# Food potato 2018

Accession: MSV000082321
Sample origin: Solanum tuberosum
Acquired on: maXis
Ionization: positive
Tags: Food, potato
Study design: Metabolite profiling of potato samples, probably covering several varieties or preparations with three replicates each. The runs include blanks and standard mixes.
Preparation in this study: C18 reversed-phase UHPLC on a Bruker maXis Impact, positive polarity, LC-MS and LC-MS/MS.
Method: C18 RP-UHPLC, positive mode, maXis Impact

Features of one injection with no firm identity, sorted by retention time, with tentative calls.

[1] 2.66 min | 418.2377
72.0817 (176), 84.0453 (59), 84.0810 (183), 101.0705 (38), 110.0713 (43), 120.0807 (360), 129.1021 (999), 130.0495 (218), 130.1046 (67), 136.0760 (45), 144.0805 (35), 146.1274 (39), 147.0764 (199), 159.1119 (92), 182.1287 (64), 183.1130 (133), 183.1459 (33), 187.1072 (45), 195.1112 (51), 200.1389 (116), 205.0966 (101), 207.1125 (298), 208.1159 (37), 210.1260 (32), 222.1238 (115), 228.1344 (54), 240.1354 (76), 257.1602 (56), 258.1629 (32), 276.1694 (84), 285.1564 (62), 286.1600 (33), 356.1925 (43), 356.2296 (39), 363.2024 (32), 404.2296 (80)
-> Small ions: 84.0810 C5H10N+, 84.0453 C4H6NO+, 72.0817 C4H10N+. Often a marker: 84.0810 (lysine or pipecolate immonium); isomers are possible.

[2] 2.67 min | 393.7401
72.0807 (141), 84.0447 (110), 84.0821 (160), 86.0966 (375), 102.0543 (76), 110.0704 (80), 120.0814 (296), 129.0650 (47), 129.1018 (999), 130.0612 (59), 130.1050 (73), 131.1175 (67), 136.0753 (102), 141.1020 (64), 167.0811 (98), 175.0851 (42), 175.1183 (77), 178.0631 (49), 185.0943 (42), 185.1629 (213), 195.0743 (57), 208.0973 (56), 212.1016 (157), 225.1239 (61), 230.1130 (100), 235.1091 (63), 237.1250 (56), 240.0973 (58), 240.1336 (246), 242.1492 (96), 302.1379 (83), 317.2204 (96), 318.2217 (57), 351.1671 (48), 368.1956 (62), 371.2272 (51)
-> Small ions: 102.0543 C4H8NO2+, 86.0966 C5H12N+, 84.0821 C5H10N+, 84.0447 C4H6NO+, 72.0807 C4H10N+. Often a marker: 86.0966 (leucine or isoleucine immonium), 84.0821 (lysine or pipecolate immonium); isomers are possible.

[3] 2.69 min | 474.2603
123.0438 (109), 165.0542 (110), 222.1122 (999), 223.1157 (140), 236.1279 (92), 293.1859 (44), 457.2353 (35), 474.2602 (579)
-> Likely Di-dihydrocaffeoyl spermidine, O=C(CCc1ccc(O)c(O)c1)NCCCCNCCCNC(=O)CCc1ccc(O)c(O)c1 (C25H35N3O6, [M+H]+). Likely class: Phenols.
Structure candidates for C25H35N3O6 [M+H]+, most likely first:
Di-dihydrocaffeoyl spermidine, O=C(CCc1ccc(O)c(O)c1)NCCCCNCCCNC(=O)CCc1ccc(O)c(O)c1 0.80
NCCCCN(CCCNC(=O)CCc1ccc(O)c(O)c1)C(=O)CCc1ccc(O)c(O)c1 0.06
NCCCNCCCCN(C(=O)CCc1ccc(O)c(O)c1)C(=O)CCc1ccc(O)c(O)c1 0.03
NCCCN(CCCCNC(=O)CCc1ccc(O)c(O)c1)C(=O)CCc1ccc(O)c(O)c1 0.03
not listed 0.08
Assigned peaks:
123.0438 C7H7O2+
165.0542 C9H9O3+
222.1122 C12H16NO3+
236.1279 C13H18NO3+
293.1859 C16H25N2O3+
474.2602 C25H36N3O6+ (precursor)

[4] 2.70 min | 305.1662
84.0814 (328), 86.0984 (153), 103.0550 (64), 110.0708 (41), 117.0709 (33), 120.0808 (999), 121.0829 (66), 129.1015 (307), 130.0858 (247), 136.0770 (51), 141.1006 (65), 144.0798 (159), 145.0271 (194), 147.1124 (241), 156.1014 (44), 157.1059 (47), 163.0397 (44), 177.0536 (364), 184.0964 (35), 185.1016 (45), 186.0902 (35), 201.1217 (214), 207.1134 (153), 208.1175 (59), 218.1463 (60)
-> Small ions: 84.0814 C5H10N+. Often a marker: 84.0814 (lysine or pipecolate immonium); isomers are possible.

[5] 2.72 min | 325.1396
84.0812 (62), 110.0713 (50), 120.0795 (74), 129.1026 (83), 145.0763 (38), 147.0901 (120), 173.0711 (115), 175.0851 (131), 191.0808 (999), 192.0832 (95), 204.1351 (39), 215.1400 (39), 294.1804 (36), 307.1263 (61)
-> Likely Quinoxalinedione + 2Methyl +, Cc1cc2[nH]c(=O)c(=O)n(CC(O)C(O)C(O)CO)c2cc1C (C15H20N2O6, [M+H]+). Likely class: Diazanaphthalenes.
Structure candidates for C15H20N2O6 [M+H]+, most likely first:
Quinoxalinedione + 2Methyl +, Cc1cc2[nH]c(=O)c(=O)n(CC(O)C(O)C(O)CO)c2cc1C 0.72
Cc1cc2[nH]c(=O)c(=O)[nH]c2c(CC(O)C(O)C(O)CO)c1C 0.04
not listed 0.24
Assigned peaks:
84.0812 C5H10N+
147.0901 C9H11N2+
173.0711 C10H9N2O+
175.0851 C10H11N2O+
191.0808 C10H11N2O2+
307.1263 C15H19N2O5+ (H2O lost)

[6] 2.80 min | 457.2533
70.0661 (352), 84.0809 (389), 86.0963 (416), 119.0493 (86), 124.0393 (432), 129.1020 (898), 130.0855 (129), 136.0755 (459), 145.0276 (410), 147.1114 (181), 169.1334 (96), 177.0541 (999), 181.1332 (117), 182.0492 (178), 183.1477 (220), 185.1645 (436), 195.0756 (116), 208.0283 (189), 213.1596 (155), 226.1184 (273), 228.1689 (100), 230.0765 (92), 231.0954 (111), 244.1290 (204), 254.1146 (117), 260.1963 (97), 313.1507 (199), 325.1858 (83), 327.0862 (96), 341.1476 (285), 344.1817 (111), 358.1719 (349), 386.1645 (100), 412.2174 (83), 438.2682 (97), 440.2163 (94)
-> Small ions: 147.1114 C6H15N2O2+, 86.0963 C5H12N+, 84.0809 C5H10N+, 70.0661 C4H8N+. Often a marker: 86.0963 (leucine or isoleucine immonium), 84.0809 (lysine or pipecolate immonium), 70.0661 (proline immonium); isomers are possible. Candidate ion formulas, none certain: C22H37N2O8+ (100% of fragment height).

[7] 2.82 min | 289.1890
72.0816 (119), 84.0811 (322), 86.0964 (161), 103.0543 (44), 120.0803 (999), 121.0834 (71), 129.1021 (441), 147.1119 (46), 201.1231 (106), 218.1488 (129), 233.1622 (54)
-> Small ions: 86.0964 C5H12N+, 84.0811 C5H10N+, 72.0816 C4H10N+. Often a marker: 86.0964 (leucine or isoleucine immonium), 84.0811 (lysine or pipecolate immonium); isomers are possible. Candidate ion formulas, none certain: C17H25N2O2+ (67% of fragment height).

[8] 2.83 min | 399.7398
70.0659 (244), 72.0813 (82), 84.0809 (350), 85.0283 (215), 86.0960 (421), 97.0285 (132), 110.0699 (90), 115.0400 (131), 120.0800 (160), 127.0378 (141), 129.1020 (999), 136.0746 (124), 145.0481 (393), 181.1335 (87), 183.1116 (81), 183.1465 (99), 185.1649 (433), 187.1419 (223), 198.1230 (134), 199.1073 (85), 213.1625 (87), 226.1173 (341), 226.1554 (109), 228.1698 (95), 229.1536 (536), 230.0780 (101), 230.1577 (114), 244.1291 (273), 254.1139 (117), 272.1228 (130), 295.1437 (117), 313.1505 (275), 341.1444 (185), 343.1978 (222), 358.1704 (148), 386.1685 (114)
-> Small ions: 86.0960 C5H12N+, 84.0809 C5H10N+, 72.0813 C4H10N+, 70.0659 C4H8N+. Often a marker: 86.0960 (leucine or isoleucine immonium), 84.0809 (lysine or pipecolate immonium), 70.0659 (proline immonium); isomers are possible.
